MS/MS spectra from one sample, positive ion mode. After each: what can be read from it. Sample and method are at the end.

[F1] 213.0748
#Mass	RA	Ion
70.065	13.2	C4H8N+
83.060	6.1	C4H7N2+
84.081	4.4	C5H10N+
93.045	3.9
110.071	100.0	C5H8N3+
112.037	6.8
122.071	9.8	C6H8N3+
138.964	8.3
142.048	4.2
156.077	26.9	C6H10N3O2+
156.975	25.4
167.093	5.6
169.058	11.9
178.061	4.5
182.990	9.1
195.065	5.2	C6H12KN4O+
195.088	11.1
196.048	32.2	C6H11KN3O2+
Interpretation: Best ion formula, uncertain: C6H14KN4O2+. RT = 0.3 min.
Structure candidates for C6H14N4O2 [M+K]+, most likely first: Arginine, NC(N)=NCCCC(N)C(=O)O (31%) | other (69%)

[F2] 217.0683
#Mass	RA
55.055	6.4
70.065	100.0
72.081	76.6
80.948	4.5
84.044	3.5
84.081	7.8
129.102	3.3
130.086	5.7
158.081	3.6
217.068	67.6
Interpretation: Low-mass fragments fit 70.065 C4H8N+, 55.055 C4H7+. Commonly read as 70.065 (proline immonium), though other structures fit. RT = 0.3 min

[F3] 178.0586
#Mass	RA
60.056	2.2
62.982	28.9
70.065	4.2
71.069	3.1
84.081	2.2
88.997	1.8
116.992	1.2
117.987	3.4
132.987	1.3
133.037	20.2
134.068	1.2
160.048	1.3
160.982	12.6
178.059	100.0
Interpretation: The ion is C6H9N3NaO2+. RT = 0.3 min

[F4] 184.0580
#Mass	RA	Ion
60.081	13.7	C3H10N+
70.065	8.8	C4H8N+
71.073	7.9
86.096	82.1
98.984	11.3
104.107	5.3
125.000	64.2
125.021	22.9	C4H6NaO3+
139.036	4.6	C5H8NaO3+
152.032	6.1	C5H7NNaO3+
166.047	100.0	C6H9NNaO3+
184.058	26.1	C6H11NNaO4+ (precursor)
Interpretation: Best ion formula, uncertain: C6H11NNaO4+. RT = 0.3 min.
Structure candidates for C6H11NO4 [M+Na]+, most likely first: Glutamic acid gamma methyl ester, COC(=O)CCC(N)C(=O)O (34%) | other (66%)

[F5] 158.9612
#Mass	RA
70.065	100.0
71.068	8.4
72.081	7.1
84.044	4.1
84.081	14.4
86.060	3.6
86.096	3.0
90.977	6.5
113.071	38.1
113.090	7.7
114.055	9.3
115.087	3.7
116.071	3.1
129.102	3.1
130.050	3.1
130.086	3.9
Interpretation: Likely iron adduct ion: FeC3H5NO3+. This scan alone may not settle the call. RT = 0.2 min

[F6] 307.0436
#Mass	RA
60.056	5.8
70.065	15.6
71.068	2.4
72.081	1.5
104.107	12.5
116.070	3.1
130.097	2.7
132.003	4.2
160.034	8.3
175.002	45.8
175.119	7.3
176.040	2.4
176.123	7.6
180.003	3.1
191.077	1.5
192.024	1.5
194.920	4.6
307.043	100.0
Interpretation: Precursor loses C5H8O4 to 175.002. Low-mass fragments fit 116.070 C5H10NO2+, 104.107 C5H14NO+, 70.065 C4H8N+. Commonly read as 104.107 (choline), 70.065 (proline immonium), though other structures fit. RT = 0.3 min

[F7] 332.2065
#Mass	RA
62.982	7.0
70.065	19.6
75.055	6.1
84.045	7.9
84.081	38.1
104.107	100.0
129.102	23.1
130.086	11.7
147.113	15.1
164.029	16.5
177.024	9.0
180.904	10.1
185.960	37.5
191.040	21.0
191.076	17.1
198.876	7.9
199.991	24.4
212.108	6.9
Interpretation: Best ion formula, uncertain: C16H30NO6+. This spectrum alone may not be enough to confirm it. RT = 0.2 min

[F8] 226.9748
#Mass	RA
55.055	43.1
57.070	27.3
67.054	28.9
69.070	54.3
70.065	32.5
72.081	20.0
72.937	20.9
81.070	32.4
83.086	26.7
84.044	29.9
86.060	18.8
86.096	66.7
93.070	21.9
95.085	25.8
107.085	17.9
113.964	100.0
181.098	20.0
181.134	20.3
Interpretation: Unassigned. RT = 0.2 min

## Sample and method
Organism: Mus musculus
Mass spectrometer: Q Exactive
Material: small intestine tissue
Setting: ileum
Distance from anus: 15 cm
Time: 12 days post infection
Method: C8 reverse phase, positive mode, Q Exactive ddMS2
Health: healthy
Treatment: uninfected control
Project: Mice GIMap Small-Intestine Positive
